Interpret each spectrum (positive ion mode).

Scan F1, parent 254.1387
254.139 (999) C13H20NO4+ precursor
236.020 (969)
236.128 (891) C13H18NO3+
166.087 (799) C9H12NO2+
148.076 (262) C9H10NO+
176.053 (142)
237.023 (96)
237.132 (77)
208.025 (71)
151.063 (61)
167.994 (54)
167.090 (49)
158.994 (44)
174.037 (40)
71.050 (32)
ID: C13H20NO4+; most likely C13H19NO4 as [M+H]+. No structure assigned. Class: Benzene and substituted derivatives. Estimated probability 0.95. RT 14.0 min.

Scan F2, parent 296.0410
186.988 (999) C7H7O2S2+
158.994 (567) C6H7OS2+
144.978 (520) C5H5OS2+
228.999 (321) C9H9O3S2+
167.994 (169) C7H6NS2+
110.060 (106) C6H8NO+
168.011 (78) C7H6NO2S+
88.040 (57) C3H6NO2+
187.991 (53)
208.025 (40)
126.001 (40)
207.019 (37)
192.048 (36)
164.071 (36)
220.043 (32)
ID: C13H14NO3S2+; most likely C13H13NO3S2 as [M+H]+. No structure assigned. Estimated probability 0.81. RT 14.2 min.

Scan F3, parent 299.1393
134.060 (999) C8H8NO+
192.066 (276) C10H10NO3+
166.087 (86) C9H12NO2+
164.071 (76) C9H10NO2+
299.139 (74) C17H19N2O3+ precursor
147.092 (72) C9H11N2+
135.064 (45)
284.116 (45)
233.020 (42)
282.077 (31)
ID: C17H19N2O3+; most likely C17H18N2O3 as [M+H]+. No structure assigned. Estimated probability 0.71. RT 14.5 min.

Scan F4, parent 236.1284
236.128 (999) C13H18NO3+ precursor
166.086 (705) C9H12NO2+
148.076 (104) C9H10NO+
176.053 (69)
151.063 (48)
208.025 (34)
193.110 (33)
167.090 (31)
174.037 (25)
ID: C13H18NO3+; most likely C13H17NO3 as [M+H]+. No structure assigned. Estimated probability 0.75. RT 14.5 min.
Structure candidates for C13H17NO3 [M+H]+, most likely first: 9% CN(C)c1ccc(C(=O)OCC=CCO)cc1 (in silico); 3% CC(=O)C(C)OC(=O)c1ccc(N(C)C)cc1 (in silico); 88% something else

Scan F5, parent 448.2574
89.060 (999) C4H9O2+
133.086 (475) C6H13O3+
71.086 (353) C5H11+
57.071 (244) C4H9+
351.275 (140) C18H39O6+
239.149 (125)
177.112 (108) C8H17O4+
166.087 (68) C9H12NO2+
201.186 (66) C12H25O2+
113.133 (48) C8H17+
73.065 (44) C4H9O+
157.159 (42) C10H21O+
148.076 (41)
136.076 (38)
69.071 (37)
ID: [M+NH4]+ of C18H38O9S; a weak lead is CCCCCCCCOCCOCCOCCOCCOCCOS(=O)(=O)O or something close to it. Class: Organic sulfuric acids and derivatives. Estimated probability 0.52. RT 14.5 min.
Structure candidates for C18H38O9S [M+NH4]+, most likely first: 36% CCCCCCCCOCCOCCOCCOCCOCCOS(=O)(=O)O; 64% something else

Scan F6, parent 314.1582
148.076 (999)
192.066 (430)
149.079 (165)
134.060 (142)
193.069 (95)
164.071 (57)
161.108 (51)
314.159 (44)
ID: C18H21N2O3+; most likely C18H20N2O3 as [M+H]+. No structure assigned. Class: Benzene and substituted derivatives. The selected precursor is its M+1 isotope peak. Estimated probability 0.90. RT 14.6 min.

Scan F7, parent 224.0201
224.020 (999) C10H10NOS2+ precursor
182.010 (168) C8H8NS2+
167.994 (160) C7H6NS2+
162.037 (99) C9H8NS+
148.022 (89) C8H6NS+
206.118 (82)
166.986 (82) C7H5NS2+•
181.002 (43) C8H7NS2+•
191.040 (29) C10H9NOS+•
178.087 (27)
190.033 (23) C10H8NOS+
179.994 (21) C8H6NS2+
88.022 (10) C3H6NS+
136.022 (9) C7H6NS+
149.024 (9)
166.086 (8)
71.050 (8) C4H7O+
ID: Likely 1-(1,3-benzothiazol-2-ylsulfanyl)propan-2-one, CC(=O)CSc1nc2ccccc2s1 (C10H9NOS2, [M+H]+). Class: Benzothiazoles. Estimated probability 0.75. RT 14.8 min.
Structure candidates for C10H9NOS2 [M+H]+, most likely first: 75% 1-(1,3-benzothiazol-2-ylsulfanyl)propan-2-one, CC(=O)CSc1nc2ccccc2s1; 25% something else

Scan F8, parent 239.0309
72.045 (999) C3H6NO+
222.041 (192)
210.022 (170)
88.022 (98) C3H6NS+
167.994 (81) C7H6NS2+
211.025 (35)
ID: C10H11N2OS2+; most likely C10H10N2OS2 as [M+H]+. No structure assigned. Estimated probability 0.81. RT 14.9 min.
Structure candidates for C10H10N2OS2 [M+H]+, most likely first: 38% S-(1,3-benzothiazol-2-yl) N,N-dimethylcarbamothioate, CN(C)C(=O)Sc1nc2ccccc2s1; 62% something else

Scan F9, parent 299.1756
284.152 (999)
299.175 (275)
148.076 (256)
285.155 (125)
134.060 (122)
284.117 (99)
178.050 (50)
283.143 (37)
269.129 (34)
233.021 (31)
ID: Best ion formula, uncertain: C18H23N2O2+. RT 15.1 min.

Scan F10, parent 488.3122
344.234 (999) C20H30N3O2+
388.260 (848) C22H34N3O3+
376.260 (481) C21H34N3O3+
243.150 (201) C15H19N2O+
57.071 (161) C4H9+
345.237 (97)
389.263 (90)
304.202 (72)
302.187 (47) C17H24N3O2+
377.263 (41)
292.203 (39)
ID: Best ion formula, uncertain: C27H42N3O5+. Estimated probability 0.70. RT 15.3 min.

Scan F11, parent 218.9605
158.994 (999) C6H7OS2+
218.961 (246) C7H7O2S3+ precursor
200.950 (158) C7H5OS3+
176.950 (78) C5H5OS3+
143.016 (53) C6H7O2S+
130.999 (50) C5H7S2+
174.988 (44) C6H7O2S2+
116.983 (43) C4H5S2+
156.978 (41) C6H5OS2+
98.019 (31)
ID: Best ion formula, uncertain: C7H7O2S3+. Estimated probability 0.67. RT 15.9 min.
Structure candidates for C7H6O2S3 [M+H]+, most likely first: 12% CC(=O)c1sc(=S)sc1C(C)=O (in silico); 88% something else

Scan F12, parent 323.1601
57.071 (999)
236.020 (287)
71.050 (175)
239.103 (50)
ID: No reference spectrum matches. Formula candidates: C16H23N2O5+ (56% of fragment height). Small ions: 71.050 C4H7O+, 57.071 C4H9+. RT 16.0 min.

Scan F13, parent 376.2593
376.260 (999) C21H34N3O3+ precursor
302.187 (170) C17H24N3O2+
293.186 (113)
292.202 (73)
209.129 (46) C11H17N2O2+
57.071 (46) C4H9+
358.249 (28)
275.176 (14) C16H23N2O2+
303.189 (14)
294.190 (10)
210.113 (7) C11H16NO3+
167.994 (6)
218.129 (6)
ID: Likely CC(C)(C)C(=O)Nc1cc(NC(=O)C(C)(C)C)cc(NC(=O)C(C)(C)C)c1 (C21H33N3O3, [M+H]+). Class: Benzene and substituted derivatives. Estimated probability 0.76. RT 16.2 min.
Structure candidates for C21H33N3O3 [M+H]+, most likely first: 76% CC(C)(C)C(=O)Nc1cc(NC(=O)C(C)(C)C)cc(NC(=O)C(C)(C)C)c1; 24% something else

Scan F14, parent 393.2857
376.260 (999) C21H34N3O3+
196.043 (144)
195.035 (140)
377.263 (105)
181.019 (61)
194.027 (50)
ID: Best ion formula, uncertain: C21H37N4O3+. Another ion of the same compound would help confirm this. Estimated probability 0.85. RT 16.2 min.

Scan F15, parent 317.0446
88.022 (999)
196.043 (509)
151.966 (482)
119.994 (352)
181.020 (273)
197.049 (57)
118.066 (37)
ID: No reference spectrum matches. Formula candidates: C11H13N2O7S+ (73% of fragment height). RT 16.2 min.

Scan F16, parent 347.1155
168.021 (999) C8H7ClNO+
347.116 (787) C18H20ClN2O3+ precursor
182.037 (482) C9H9ClNO+
192.066 (106) C10H10NO3+
195.069 (104) C10H12ClN2+
169.025 (58)
315.090 (46) C17H16ClN2O2+
183.040 (30)
ID: Best ion formula, uncertain: C18H20ClN2O3+. Estimated probability 0.67. RT 16.4 min.

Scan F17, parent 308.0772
308.078 (999) C15H18NO2S2+ precursor
166.069 (679) C9H12NS+
250.036 (424) C12H12NOS2+
251.043 (181)
148.076 (120) C9H10NO+
149.084 (78) C9H11NO+•
150.092 (73) C9H12NO+
147.104 (62)
265.056 (62)
208.025 (53) C10H10NS2+
218.064 (50) C12H12NOS+
151.045 (50)
167.072 (42)
120.081 (40) C8H10N+
144.978 (37) C5H5OS2+
266.044 (34)
158.994 (30) C6H7OS2+
232.079 (29) C13H14NOS+
ID: Best ion formula, uncertain: C15H18NO2S2+. Estimated probability 0.66. RT 16.9 min.

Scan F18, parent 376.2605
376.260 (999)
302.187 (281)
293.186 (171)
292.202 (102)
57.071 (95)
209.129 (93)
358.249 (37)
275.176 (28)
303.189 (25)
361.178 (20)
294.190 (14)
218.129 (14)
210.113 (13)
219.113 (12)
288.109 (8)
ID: Ion formula C21H34N3O3+; adduct and structure open. RT 17.4 min.

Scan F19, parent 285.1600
270.137 (999) C16H18N2O2+•
285.160 (972) C17H21N2O2+ precursor
91.032 (174)
271.140 (129)
87.045 (118) C4H7O2+
240.232 (92)
93.029 (71)
255.113 (66) C15H15N2O2+
270.102 (65)
134.060 (55) C8H8NO+
109.102 (48) C8H13+
269.129 (45) C16H17N2O2+
88.022 (43)
55.055 (31)
ID: Best ion formula, uncertain: C17H21N2O2+. Estimated probability 0.51. RT 17.4 min.

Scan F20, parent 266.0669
167.994 (999) C7H6NS2+
266.067 (211) C13H16NOS2+ precursor
248.056 (139)
91.032 (78)
81.071 (71) C6H9+
168.997 (51)
87.045 (37)
ID: [M+H]+ of C13H15NOS2; a weak lead is 2-(1,3-benzothiazol-2-ylsulfanyl)cyclohexan-1-ol, OC1CCCCC1Sc1nc2ccccc2s1 or something close to it. Class: Benzothiazoles. Estimated probability 0.52. RT 17.6 min.
Structure candidates for C13H15NOS2 [M+H]+, most likely first: 40% 2-(1,3-benzothiazol-2-ylsulfanyl)cyclohexan-1-ol, OC1CCCCC1Sc1nc2ccccc2s1; 60% something else

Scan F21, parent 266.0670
167.994 (999) C7H6NS2+
266.067 (190) C13H16NOS2+ precursor
248.056 (128)
81.071 (82) C6H9+
168.997 (47)
ID: [M+H]+ of C13H15NOS2; a weak lead is 2-(1,3-benzothiazol-2-ylsulfanyl)cyclohexan-1-ol, OC1CCCCC1Sc1nc2ccccc2s1 or something close to it. Class: Benzothiazoles. Estimated probability 0.52. RT 18.1 min.
Structure candidates for C13H15NOS2 [M+H]+, most likely first: 40% 2-(1,3-benzothiazol-2-ylsulfanyl)cyclohexan-1-ol, OC1CCCCC1Sc1nc2ccccc2s1; 60% something else

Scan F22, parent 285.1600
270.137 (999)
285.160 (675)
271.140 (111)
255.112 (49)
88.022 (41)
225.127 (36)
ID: C17H21N2O2+; most likely C17H20N2O2 as [M+H]+. No structure assigned. RT 18.4 min.

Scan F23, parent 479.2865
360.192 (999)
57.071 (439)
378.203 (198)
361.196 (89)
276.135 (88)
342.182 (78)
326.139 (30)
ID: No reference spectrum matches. Formula candidates: C24H39N4O6+ (73% of fragment height). Small ions: 57.071 C4H9+. RT 19.0 min.

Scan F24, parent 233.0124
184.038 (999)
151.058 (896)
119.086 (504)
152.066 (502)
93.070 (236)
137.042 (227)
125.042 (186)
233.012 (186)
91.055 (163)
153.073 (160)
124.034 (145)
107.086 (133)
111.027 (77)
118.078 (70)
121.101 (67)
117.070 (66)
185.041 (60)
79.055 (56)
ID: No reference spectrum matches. No confident formula. Small ions: 93.070 C7H9+, 91.055 C7H7+, 79.055 C6H7+. Possible markers: 91.055 (benzyl or tropylium). RT 19.3 min.

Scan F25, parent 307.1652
57.071 (999) C4H9+
292.047 (170)
168.021 (160)
223.108 (95) C11H15N2O3+
250.036 (66)
307.163 (62) C16H23N2O4+ precursor
ID: Best ion formula, uncertain: C16H23N2O4+. Estimated probability 0.77. RT 19.4 min.

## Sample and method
Source given for the study: environmental samples
Study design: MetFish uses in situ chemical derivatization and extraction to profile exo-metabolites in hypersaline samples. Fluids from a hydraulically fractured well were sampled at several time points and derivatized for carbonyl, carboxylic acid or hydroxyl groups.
Method: hydroxyl derivatization
Dataset: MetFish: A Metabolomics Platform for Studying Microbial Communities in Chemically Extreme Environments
